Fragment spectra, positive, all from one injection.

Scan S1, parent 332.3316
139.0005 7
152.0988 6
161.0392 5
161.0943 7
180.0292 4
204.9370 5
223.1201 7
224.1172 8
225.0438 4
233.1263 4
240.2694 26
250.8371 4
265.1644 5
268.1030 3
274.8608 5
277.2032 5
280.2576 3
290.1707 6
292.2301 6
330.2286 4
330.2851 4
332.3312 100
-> [M]+ of C23H42N; a weak lead is Benzyl-dimethyl-tetradecylammonium, CCCCCCCCCCCCCC[N+](C)(C)Cc1ccccc1 or something close to it. RT 360 s.

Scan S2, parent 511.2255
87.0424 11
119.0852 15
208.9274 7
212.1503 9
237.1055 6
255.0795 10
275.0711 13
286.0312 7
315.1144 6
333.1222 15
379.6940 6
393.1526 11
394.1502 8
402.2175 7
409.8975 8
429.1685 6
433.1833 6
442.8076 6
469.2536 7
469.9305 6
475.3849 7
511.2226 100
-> Ion formula probably C29H36O6P+. This scan alone may not settle the call. RT 348 s.

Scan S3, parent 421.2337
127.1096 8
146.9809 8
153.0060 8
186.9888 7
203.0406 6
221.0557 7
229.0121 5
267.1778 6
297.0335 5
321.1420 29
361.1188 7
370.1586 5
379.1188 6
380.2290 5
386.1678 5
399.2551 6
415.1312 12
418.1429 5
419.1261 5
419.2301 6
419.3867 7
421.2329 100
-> [M+Na]+ of C18H39O7P; best candidate, uncertain: Tri(butoxyethyl)phosphate, CCCCOCCOP(=O)(OCCOCCCC)OCCOCCCC. RT 364 s.

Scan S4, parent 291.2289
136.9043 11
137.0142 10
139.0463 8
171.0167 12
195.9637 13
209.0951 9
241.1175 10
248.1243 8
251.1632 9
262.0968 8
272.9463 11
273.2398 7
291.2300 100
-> Ion formula probably C17H32NaO2+. Another ion of the same compound would help confirm this. RT 365 s.

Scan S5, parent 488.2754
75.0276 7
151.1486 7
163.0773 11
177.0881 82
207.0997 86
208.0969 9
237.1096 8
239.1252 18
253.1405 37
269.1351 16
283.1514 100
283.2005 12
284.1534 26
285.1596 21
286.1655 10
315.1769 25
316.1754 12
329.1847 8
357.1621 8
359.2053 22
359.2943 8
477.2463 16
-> Low-mass fragments fit 151.1486 C11H19+. Formula candidates: C26H38N3O6+ (89% of fragment height). RT 356 s.

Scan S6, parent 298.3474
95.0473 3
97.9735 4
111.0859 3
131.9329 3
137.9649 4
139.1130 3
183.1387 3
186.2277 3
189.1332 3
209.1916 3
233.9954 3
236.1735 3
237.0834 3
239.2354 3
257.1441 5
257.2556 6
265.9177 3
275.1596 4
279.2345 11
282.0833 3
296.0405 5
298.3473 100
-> Ion formula probably C20H44N+. RT 347 s.

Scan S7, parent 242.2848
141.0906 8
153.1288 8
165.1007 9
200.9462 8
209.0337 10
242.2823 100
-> Ion formula probably C16H36N+. RT 345 s.

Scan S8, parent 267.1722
81.0653 3
97.0995 4
98.9838 100 H4O4P+ (loss of C12H24)
115.0804 4
116.9923 2
123.1121 3
135.0759 4
147.0296 3
151.1414 3
155.0484 64
156.0530 6
164.1098 3
168.1124 3
173.0816 4
175.1470 2
201.0239 3
211.1085 66 C8H20O4P+ (loss of C4H8)
243.9757 2
244.9117 2
249.2559 4
251.2140 2
267.1711 26 precursor
-> Ion formula probably C12H28O4P+. This scan alone may not settle the call. (p = 0.81). RT 345 s.
Chance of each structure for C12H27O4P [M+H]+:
Tributyl phosphate, CCCCOP(=O)(OCCCC)OCCCC, p=22%
other, p=78%

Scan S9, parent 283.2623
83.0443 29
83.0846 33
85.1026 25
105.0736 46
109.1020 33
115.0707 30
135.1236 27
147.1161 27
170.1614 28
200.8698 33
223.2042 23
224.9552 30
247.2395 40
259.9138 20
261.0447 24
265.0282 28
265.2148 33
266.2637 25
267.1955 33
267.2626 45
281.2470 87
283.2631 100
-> Ion formula probably C18H35O2+. This scan alone may not settle the call. Much of the strong signal is not assigned to this ion. RT 353 s.

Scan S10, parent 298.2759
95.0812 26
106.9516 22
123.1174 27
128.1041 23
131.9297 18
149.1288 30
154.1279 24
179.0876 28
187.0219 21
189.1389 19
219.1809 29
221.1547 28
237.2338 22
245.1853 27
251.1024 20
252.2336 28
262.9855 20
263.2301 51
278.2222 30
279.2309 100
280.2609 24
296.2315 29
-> Ion formula probably C18H36NO2+. Much of the strong signal is not assigned to this ion. RT 366 s.

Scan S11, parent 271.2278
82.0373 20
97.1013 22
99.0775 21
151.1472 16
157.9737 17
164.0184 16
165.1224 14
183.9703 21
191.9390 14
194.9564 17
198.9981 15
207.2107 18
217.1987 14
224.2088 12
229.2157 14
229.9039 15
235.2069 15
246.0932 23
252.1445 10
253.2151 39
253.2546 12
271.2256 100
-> C16H31O3+; most likely C16H30O3 as [M+H]+. No structure assigned. RT 352 s.

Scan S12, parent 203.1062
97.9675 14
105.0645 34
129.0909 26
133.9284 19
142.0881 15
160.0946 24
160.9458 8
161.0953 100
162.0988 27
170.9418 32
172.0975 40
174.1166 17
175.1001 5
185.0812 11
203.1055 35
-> Ion formula C13H15O2+; adduct and structure open. This scan alone may not settle the call. Much of the strong signal is not assigned to this ion. RT 358 s.

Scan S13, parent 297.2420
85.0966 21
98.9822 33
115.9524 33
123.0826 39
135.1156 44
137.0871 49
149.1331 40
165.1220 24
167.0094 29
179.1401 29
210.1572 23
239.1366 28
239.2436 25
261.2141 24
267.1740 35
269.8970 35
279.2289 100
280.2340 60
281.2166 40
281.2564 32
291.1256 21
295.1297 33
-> Ion formula probably C18H33O3+. Much of the strong signal is not assigned to this ion. RT 345 s.

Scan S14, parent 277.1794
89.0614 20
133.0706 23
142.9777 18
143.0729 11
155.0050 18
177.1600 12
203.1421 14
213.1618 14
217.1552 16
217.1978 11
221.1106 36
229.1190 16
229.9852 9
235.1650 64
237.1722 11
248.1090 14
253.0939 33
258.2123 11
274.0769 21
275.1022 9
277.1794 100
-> Ion formula probably C15H26NaO3+. This scan alone may not settle the call. RT 358 s.

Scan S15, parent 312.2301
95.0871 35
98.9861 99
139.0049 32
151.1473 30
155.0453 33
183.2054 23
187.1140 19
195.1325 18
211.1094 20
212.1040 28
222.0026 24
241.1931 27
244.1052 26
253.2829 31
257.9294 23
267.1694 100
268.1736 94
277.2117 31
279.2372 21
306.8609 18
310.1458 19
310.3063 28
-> Low-mass fragments fit 151.1473 C11H19+. RT 346 s.

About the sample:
Species: Homo sapiens
Mass spectrometer: maXis
Study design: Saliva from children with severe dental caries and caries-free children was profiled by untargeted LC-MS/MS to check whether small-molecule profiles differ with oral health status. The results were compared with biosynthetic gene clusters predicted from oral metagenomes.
Material: saliva
Extract: methanol-water (4:1)
Method: C18 reverse phase, ESI positive, maXis
Dentition stage: Mixed
Clinical group: severe dental caries
Title: Children Saliva
